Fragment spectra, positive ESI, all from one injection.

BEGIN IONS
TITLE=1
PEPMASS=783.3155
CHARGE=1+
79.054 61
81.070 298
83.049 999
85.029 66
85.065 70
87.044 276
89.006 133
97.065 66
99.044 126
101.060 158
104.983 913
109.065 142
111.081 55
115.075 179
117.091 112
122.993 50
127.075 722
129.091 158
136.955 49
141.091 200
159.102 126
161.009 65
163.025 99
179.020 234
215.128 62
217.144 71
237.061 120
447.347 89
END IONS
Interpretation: Small ions: 159.102 C8H15O3+, 141.091 C8H13O2+, 129.091 C7H13O2+, 127.075 C7H11O2+, 117.091 C6H13O2+, 115.075 C6H11O2+, 111.081 C7H11O+, 109.065 C7H9O+, 101.060 C5H9O2+, 99.044 C5H7O2+, 97.065 C6H9O+, 87.044 C4H7O2+, 85.065 C5H9O+, 85.029 C4H5O2+, 83.049 C5H7O+, 81.070 C6H9+, 79.054 C6H7+. RT = 9.2 min

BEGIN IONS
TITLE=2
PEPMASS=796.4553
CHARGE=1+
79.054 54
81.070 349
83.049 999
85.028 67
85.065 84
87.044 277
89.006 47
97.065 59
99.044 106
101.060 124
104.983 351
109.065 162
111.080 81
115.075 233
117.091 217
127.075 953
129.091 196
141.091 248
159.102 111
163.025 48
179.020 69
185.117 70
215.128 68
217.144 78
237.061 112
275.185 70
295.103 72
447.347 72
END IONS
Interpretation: Small ions: 159.102 C8H15O3+, 141.091 C8H13O2+, 129.091 C7H13O2+, 127.075 C7H11O2+, 117.091 C6H13O2+, 115.075 C6H11O2+, 111.080 C7H11O+, 109.065 C7H9O+, 101.060 C5H9O2+, 99.044 C5H7O2+, 97.065 C6H9O+, 87.044 C4H7O2+, 85.065 C5H9O+, 85.028 C4H5O2+, 83.049 C5H7O+, 81.070 C6H9+, 79.054 C6H7+. RT = 9.2 min

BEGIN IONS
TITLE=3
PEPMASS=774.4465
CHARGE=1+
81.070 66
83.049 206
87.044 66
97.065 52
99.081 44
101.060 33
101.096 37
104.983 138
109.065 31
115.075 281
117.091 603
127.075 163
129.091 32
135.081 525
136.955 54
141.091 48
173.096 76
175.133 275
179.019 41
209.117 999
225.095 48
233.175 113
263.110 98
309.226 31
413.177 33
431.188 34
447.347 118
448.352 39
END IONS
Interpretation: Small ions: 135.081 C9H11O+, 127.075 C7H11O2+, 117.091 C6H13O2+, 115.075 C6H11O2+, 97.065 C6H9O+, 87.044 C4H7O2+, 83.049 C5H7O+, 81.070 C6H9+. RT = 9.2 min

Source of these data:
Source given for the study: environmental samples
Instrument: Q Exactive
Study design: Coral reef dissolved organic matter was extracted from incubation experiments in Hawaii and analysed by untargeted LC-MS/MS. The design likely compares incubations with different benthic organisms and water sources.
Preparation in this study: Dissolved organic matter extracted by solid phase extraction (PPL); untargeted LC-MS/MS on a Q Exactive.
Setting: coral reef incubation experiment
Material: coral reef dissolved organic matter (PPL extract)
Extract: solid phase extraction PPL
Project: Coral reef DOM - REACTOME Hawaii 2017
Keywords: Coral, Incubation, Marine DOM
Accession: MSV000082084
